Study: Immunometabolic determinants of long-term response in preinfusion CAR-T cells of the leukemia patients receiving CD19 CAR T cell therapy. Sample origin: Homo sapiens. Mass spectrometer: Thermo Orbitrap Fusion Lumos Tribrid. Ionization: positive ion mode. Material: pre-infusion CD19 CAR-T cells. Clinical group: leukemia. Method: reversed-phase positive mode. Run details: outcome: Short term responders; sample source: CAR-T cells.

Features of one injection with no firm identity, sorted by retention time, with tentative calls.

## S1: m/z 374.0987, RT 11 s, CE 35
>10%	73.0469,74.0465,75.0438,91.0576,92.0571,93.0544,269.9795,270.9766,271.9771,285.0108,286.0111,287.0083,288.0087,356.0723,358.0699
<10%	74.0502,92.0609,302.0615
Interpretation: Fragments with one fitting formula: 93.0544 C3H9O3+, 75.0438 C3H7O2+. Formula: undetermined. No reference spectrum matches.

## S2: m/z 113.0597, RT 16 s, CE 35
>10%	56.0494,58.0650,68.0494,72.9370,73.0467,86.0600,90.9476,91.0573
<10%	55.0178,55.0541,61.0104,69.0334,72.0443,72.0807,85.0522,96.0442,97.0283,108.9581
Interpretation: Best ion formula, uncertain: C6H9O2+. Much of the strong signal is not assigned to this ion. The spectrum may be mixed.

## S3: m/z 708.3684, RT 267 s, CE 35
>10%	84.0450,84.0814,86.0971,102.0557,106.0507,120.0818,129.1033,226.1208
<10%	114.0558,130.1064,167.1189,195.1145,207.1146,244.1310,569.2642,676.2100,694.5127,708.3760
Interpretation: Fragments with one fitting formula: 84.0814 C5H10N+, 84.0450 C4H6NO+. Formula: undetermined. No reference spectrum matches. The spectrum may be mixed.

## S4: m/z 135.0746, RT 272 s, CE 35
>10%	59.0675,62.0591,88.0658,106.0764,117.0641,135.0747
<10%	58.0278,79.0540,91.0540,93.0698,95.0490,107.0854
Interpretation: Precursor loses H2O to 117.0641. Formula: undetermined. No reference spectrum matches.

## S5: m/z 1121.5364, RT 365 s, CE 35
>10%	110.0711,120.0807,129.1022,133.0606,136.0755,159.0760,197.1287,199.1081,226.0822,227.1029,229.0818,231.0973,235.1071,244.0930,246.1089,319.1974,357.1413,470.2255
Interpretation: Fragments with one fitting formula: 159.0760 C6H11N2O3+, 136.0755 C8H10NO+, 129.1022 C6H13N2O+, 120.0807 C8H10N+, 110.0711 C5H8N3+. Formula: undetermined. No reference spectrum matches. The spectrum may be mixed.

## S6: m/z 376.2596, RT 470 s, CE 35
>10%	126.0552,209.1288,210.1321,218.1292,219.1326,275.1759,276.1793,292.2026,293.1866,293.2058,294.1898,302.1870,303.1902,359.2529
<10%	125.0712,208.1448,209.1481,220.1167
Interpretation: Composition C21H34N3O3+; not identified further. This scan alone may not settle the call. Much of the strong signal is not assigned to this ion.

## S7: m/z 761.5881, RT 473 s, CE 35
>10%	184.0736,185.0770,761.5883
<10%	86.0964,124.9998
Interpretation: Probably PC 34:1, C42H82NO8P, as [M+H]+. What was isolated is the M+1 isotope of that ion.

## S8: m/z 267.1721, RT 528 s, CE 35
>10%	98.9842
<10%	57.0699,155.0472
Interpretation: Likely Tributyl phosphate, CCCCOP(=O)(OCCCC)OCCCC or a close isomer (C12H27O4P, [M+H]+). Likely class: Organic phosphoric acids and derivatives.
Fragment ions: 98.9842 H4O4P+
Structure candidates for C12H27O4P [M+H]+, most likely first: Tributyl phosphate, CCCCOP(=O)(OCCCC)OCCCC (46%) | something else (54%)
